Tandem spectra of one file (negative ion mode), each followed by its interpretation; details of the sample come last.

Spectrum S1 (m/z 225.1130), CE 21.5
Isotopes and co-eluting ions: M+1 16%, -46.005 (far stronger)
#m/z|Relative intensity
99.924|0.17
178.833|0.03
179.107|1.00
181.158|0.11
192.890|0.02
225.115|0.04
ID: Tentative composition C12H17O4-. It comes off at 72 s.
Peaks: 225.115 C12H17O4- (precursor); 179.107 C11H15O2- (loss of CH2O2)

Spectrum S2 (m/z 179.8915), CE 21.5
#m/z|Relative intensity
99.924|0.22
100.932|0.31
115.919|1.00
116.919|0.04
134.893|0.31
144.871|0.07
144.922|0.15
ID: Likely inorganic or metal-containing ion. The spectrum may be mixed. It comes off at 73 s.

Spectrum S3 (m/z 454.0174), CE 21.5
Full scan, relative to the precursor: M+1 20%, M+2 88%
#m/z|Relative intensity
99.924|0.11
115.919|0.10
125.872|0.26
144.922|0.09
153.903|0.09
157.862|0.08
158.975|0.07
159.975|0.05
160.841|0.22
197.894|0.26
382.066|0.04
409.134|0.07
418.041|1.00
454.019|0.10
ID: Likely inorganic or metal-containing ion. It comes off at 73 s.

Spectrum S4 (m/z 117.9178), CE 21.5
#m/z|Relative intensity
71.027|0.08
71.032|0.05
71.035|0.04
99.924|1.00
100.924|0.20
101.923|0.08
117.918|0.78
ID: Likely inorganic or metal-containing ion. The spectrum may be mixed. It comes off at 73 s.

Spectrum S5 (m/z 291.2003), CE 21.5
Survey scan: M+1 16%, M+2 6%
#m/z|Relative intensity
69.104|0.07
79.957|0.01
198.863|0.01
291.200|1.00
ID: The ion is C15H31O3S-. This scan alone may not settle the call. It comes off at 74 s.

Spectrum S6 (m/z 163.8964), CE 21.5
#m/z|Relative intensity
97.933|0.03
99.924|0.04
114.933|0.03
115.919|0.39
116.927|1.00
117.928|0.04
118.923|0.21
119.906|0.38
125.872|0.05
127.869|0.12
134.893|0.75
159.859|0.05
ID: Likely inorganic or metal-containing ion. The spectrum may be mixed. It comes off at 74 s.

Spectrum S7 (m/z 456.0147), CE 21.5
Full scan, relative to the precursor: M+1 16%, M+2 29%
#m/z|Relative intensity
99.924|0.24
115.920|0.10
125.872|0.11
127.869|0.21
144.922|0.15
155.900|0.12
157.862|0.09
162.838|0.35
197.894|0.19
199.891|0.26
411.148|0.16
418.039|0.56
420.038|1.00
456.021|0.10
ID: Likely inorganic or metal-containing ion. It comes off at 75 s.

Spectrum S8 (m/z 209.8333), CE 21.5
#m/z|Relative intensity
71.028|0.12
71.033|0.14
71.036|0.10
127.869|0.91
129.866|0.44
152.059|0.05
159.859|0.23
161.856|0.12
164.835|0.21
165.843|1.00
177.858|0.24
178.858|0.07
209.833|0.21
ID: Likely inorganic or metal-containing ion. It comes off at 75 s.

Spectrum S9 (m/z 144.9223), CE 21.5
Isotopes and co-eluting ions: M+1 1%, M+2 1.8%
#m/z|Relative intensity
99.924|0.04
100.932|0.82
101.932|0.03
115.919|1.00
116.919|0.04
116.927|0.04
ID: Likely inorganic or metal-containing ion. It comes off at 75 s.

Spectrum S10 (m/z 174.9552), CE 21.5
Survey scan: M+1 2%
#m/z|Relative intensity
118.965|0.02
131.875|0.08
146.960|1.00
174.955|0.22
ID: Likely inorganic or metal-containing ion. It comes off at 76 s.

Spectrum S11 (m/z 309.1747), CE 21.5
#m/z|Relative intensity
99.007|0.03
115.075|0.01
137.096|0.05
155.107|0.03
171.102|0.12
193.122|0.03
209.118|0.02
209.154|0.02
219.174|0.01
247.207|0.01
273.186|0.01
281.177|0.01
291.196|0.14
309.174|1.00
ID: Tentative composition C14H29O5S-. This spectrum alone may not be enough to confirm it. The spectrum may be mixed. It comes off at 76 s.

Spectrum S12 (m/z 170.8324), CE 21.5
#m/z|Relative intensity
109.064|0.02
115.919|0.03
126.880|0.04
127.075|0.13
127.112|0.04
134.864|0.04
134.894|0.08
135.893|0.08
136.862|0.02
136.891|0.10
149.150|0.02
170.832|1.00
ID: Likely inorganic or metal-containing ion. It comes off at 76 s.

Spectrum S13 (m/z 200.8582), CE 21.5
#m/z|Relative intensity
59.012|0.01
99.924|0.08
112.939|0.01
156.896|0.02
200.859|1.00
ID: Likely inorganic or metal-containing ion. It comes off at 78 s.

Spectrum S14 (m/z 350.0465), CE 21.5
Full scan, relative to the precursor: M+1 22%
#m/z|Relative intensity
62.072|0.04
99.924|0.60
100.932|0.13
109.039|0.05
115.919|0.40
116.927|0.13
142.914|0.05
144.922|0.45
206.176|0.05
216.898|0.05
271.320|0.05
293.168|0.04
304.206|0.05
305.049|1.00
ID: Likely inorganic or metal-containing ion. It comes off at 78 s.

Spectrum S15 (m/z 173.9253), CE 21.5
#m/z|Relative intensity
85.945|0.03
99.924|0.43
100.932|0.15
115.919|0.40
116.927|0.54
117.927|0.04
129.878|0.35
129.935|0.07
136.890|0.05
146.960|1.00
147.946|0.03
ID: Likely inorganic or metal-containing ion. It comes off at 78 s.

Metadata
Sample origin: Solanum lycopersicum
MS platform: Thermo Q Exactive Plus Orbitrap
Study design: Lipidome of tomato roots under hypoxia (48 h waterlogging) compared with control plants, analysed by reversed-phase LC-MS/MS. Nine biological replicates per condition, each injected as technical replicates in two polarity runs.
This injection: material: roots; extract: isopropanol/chloroform/methanol lipid extraction; strain: Moneymaker; treatment: control (no waterlogging); method: C30 reversed phase, negative mode
Project: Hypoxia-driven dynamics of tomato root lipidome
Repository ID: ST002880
